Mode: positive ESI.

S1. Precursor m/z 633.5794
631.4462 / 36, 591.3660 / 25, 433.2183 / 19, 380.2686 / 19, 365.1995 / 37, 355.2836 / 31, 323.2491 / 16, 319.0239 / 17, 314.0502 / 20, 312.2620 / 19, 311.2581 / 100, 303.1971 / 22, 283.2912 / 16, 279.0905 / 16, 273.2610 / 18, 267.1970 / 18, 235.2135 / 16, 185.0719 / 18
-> Tentative composition C41H77O4+. Elutes at 7.1 min.

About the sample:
Organism or sample type: Cyanobacteria
Mass spectrometer: maXis
Study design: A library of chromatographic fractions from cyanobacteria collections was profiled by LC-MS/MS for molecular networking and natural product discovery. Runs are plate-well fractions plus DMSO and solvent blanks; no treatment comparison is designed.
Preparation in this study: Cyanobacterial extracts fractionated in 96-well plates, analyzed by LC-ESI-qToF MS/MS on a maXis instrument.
Method: LC-ESI-qToF MS/MS, maXis
Data set: Cyanobacteria
Accession: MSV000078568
